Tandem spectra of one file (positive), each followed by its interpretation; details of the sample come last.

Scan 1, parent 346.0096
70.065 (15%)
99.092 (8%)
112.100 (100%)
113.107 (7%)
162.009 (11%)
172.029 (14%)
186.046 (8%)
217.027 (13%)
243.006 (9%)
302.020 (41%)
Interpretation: Losses from the precursor: CO2 to 302.020. Low-mass fragments fit 113.107 C6H13N2+, 99.092 C5H11N2+, 70.065 C4H8N+. Possible markers: 70.065 (proline immonium). tR 645 s.

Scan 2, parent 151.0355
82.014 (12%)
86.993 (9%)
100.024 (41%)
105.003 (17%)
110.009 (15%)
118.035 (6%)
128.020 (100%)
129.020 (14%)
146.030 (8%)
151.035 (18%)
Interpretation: Likely magnesium adduct ion: MgC5H7N2O2+. tR 645 s.

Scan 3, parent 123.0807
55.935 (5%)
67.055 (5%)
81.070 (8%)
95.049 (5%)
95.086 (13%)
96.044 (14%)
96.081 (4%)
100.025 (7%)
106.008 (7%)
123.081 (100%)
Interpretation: C8H11O+; most likely C8H10O as [M+H]+. No structure assigned. tR 639 s.

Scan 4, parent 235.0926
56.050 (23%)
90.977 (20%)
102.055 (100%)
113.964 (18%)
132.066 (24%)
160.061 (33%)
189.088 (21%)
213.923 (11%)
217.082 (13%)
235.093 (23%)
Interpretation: Likely Ethylenediaminetriacetic acid, O=C(O)CNCCN(CC(=O)O)CC(=O)O (C8H14N2O6, [M+H]+). tR 634 s.
Peak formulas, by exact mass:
- 56.050 = C3H6N+
- 102.055 = C4H8NO2+
- 132.066 = C5H10NO3+
- 160.061 = C6H10NO4+ (loss of C2H5NO2)
- 189.088 = C7H13N2O4+ (loss of CH2O2)
- 217.082 = C8H13N2O5+ (loss of H2O)
- 235.093 = C8H15N2O6+ (precursor)
Possible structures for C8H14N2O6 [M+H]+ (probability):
- Ethylenediaminetriacetic acid, O=C(O)CNCCN(CC(=O)O)CC(=O)O (0.74)
- other (0.26)

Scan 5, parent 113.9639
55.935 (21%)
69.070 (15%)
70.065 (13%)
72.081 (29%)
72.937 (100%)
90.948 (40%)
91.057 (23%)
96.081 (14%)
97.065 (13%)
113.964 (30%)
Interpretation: Likely iron adduct ion: FeC2H4NO+. tR 645 s.

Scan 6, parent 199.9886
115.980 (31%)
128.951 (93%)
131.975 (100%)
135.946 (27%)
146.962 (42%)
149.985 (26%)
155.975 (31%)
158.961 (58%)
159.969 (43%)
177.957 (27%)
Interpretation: Reads as inorganic or metal-containing ion. tR 635 s.

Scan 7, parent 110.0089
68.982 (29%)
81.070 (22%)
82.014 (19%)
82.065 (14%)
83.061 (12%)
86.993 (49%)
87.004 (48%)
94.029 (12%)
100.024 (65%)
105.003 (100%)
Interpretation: Likely magnesium adduct ion: MgC3H4NO2+. tR 644 s.

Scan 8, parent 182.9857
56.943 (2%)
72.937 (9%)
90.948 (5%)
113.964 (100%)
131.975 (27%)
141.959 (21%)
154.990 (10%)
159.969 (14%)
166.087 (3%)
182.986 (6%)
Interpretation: Reads as inorganic or metal-containing ion. tR 641 s.

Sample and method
Organism or sample type: Rattus norvegicus
Mass spectrometer: Q Exactive
Sex: male
Dataset: Nicotine Feeding Response Metabolomics
